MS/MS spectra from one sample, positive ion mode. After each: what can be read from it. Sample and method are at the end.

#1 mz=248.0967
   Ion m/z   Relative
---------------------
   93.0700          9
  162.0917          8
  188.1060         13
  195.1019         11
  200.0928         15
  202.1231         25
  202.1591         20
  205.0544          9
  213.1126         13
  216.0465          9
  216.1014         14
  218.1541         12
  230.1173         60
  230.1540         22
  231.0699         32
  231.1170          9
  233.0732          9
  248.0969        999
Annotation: Mass differences fit NH3 to 231.0699, CH4S to 200.0928. Fragments with one fitting formula: 93.0700 C7H9+. RT = 3.7 min

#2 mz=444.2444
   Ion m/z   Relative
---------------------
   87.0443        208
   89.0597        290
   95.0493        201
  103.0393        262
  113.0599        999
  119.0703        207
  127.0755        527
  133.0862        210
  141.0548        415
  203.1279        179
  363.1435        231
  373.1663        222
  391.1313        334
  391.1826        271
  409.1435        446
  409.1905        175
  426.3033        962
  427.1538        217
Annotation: Ion C18H38NO11+, likely [M+NH4]+ of C18H34O11; structure open. A better scan would help confirm this. RT = 4.4 min

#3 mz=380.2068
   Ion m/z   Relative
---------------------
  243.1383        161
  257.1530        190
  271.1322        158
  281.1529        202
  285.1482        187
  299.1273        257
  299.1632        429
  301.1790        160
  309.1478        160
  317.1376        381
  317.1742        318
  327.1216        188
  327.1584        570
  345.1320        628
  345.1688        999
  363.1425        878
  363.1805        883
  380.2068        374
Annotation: Mass differences fit NH3 to 363.1805, H2O + NH3 to 345.1688. Assigned ions: 363.1805 C20H27O6+, 317.1742 C19H25O4+, 299.1273 C18H19O4+, 285.1482 C18H21O3+, 257.1530 C17H21O2+, 243.1383 C16H19O2+. Ion C20H30NO6+, likely [M+NH4]+ of C20H26O6; structure open. RT = 5.8 min

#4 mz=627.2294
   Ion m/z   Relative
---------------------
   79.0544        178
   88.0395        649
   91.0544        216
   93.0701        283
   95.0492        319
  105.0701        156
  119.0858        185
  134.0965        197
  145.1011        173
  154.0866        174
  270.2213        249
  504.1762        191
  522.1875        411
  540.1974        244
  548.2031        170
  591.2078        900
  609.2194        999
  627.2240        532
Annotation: Mass differences fit H2O to 609.2194, 2 H2O to 591.2078. Fragments with one fitting formula: 95.0492 C6H7O+, 93.0701 C7H9+, 88.0395 C3H6NO2+. Tentative formulas, best first: C30H35N4O11+ (score 0.14, explains 100%). RT = 5.7 min

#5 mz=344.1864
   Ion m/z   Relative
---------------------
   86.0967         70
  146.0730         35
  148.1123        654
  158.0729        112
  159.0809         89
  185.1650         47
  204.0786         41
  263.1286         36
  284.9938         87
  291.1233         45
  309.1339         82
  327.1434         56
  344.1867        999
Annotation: Tentative composition C20H26NO4+. RT = 4.0 min

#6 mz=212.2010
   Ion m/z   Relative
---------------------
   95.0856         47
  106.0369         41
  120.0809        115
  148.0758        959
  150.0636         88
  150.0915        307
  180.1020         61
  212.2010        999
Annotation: Tentative composition C13H26NO+. This spectrum alone may not be enough to confirm it. Some main peaks are unassigned, so the spectrum may be mixed. RT = 5.6 min

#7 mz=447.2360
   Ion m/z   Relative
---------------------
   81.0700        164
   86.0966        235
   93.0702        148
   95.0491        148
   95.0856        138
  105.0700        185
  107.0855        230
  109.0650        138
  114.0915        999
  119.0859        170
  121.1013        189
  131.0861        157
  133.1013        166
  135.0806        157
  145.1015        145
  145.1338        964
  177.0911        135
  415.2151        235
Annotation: Fragments with one fitting formula: 145.1338 C7H17N2O+, 114.0915 C6H12NO+, 86.0966 C5H12N+. RT = 7.9 min

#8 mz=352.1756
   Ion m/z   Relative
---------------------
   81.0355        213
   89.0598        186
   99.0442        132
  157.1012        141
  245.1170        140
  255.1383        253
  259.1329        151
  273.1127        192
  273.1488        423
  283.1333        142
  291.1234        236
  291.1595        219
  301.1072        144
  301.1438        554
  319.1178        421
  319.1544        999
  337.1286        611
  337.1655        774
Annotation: The ion is C18H26NO6+. A better scan would help confirm this. RT = 4.7 min

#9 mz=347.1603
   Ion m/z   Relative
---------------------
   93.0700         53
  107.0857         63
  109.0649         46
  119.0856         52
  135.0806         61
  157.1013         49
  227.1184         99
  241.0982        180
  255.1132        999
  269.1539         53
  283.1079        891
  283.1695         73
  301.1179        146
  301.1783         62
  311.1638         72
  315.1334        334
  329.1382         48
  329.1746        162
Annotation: Mass differences fit CH4O to 315.1334, C2H6O to 301.1179. Ion C18H23N2O5+, likely [M+H]+ of C18H22N2O5; structure open. RT = 7.1 min

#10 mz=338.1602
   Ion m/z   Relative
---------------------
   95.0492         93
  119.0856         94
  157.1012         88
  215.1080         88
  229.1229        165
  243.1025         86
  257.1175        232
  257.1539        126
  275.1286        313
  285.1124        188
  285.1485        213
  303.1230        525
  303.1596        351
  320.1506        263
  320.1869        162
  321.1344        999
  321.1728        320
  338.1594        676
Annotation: Mass differences fit NH3 to 321.1344, H2O to 320.1506, H2O + NH3 to 303.1230. Ion C17H24NO6+, likely [M+NH4]+ of C17H20O6; structure open. RT = 4.7 min

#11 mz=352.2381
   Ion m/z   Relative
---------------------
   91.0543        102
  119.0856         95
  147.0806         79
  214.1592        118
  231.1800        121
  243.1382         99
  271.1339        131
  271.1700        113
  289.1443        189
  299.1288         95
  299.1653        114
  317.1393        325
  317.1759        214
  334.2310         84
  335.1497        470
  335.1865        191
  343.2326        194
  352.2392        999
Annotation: Fragments with one fitting formula: 119.0856 C9H11+, 91.0543 C7H7+. RT = 6.3 min

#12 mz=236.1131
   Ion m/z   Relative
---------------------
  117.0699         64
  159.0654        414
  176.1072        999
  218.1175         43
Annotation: The ion is C9H18NO6+. A better scan would help confirm this. Some main peaks are unassigned, so the spectrum may be mixed. RT = 5.0 min

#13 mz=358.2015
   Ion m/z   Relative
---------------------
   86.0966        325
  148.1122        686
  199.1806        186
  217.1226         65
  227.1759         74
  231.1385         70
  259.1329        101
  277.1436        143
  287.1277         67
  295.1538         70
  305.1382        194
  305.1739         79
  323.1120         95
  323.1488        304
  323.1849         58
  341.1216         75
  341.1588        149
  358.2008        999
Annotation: Tentative composition C21H28NO4+. This ion alone may not settle the call. RT = 4.8 min

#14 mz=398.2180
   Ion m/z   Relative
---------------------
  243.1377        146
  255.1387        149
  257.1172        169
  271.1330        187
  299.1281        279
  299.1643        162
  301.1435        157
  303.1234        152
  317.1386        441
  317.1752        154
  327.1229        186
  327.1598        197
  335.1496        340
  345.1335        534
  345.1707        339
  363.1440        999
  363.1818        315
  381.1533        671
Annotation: Mass differences fit H2O + NH3 to 363.1818. RT = 4.5 min

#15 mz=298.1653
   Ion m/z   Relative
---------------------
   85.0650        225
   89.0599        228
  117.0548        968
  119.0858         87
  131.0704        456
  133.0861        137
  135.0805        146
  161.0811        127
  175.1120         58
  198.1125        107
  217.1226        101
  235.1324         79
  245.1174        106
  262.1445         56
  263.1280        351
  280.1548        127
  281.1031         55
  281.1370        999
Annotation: Mass differences fit H2O to 280.1548, H2O + NH3 to 263.1280. Fragment formulas: 263.1280 C15H19O4+, 131.0704 C6H11O3+, 117.0548 C5H9O3+, 89.0599 C4H9O2+. Ion C15H24NO5+, likely [M+NH4]+ of C15H20O5; structure open. RT = 3.9 min

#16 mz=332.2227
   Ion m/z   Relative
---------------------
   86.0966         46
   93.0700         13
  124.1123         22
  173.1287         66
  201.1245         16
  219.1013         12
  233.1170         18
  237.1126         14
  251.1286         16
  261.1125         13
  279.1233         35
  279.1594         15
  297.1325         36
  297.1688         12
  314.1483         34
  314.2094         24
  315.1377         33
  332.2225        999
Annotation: Tentative composition C20H30NO3+. This spectrum alone may not be enough to confirm it. RT = 3.8 min

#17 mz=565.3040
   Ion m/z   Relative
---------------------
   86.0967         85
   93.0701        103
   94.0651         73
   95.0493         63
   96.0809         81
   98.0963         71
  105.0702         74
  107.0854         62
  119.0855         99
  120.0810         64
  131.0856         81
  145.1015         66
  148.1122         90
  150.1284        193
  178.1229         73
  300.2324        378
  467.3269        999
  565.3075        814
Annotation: Mass differences fit H3PO4 to 467.3269. Fragments with one fitting formula: 148.1122 C10H14N+, 119.0855 C9H11+, 93.0701 C7H9+. RT = 4.5 min

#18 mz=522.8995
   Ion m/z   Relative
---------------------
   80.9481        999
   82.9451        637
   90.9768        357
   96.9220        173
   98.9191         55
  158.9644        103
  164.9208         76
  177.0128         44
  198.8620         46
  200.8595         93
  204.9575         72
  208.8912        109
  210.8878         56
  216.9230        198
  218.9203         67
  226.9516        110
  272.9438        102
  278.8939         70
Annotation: Likely inorganic or metal-containing ion. RT = 0.6 min

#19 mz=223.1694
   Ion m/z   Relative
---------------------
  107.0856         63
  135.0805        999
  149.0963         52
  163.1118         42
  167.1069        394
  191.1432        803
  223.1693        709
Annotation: Mass differences fit CH4O to 191.1432, C4H8 to 167.1069. Ion C14H23O2+, likely [M+H]+ of C14H22O2; structure open. RT = 10.4 min

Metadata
Source given for the study: Ocean Environmental Samples
Acquired on: Q Exactive
Run details: method: Q Exactive
Title: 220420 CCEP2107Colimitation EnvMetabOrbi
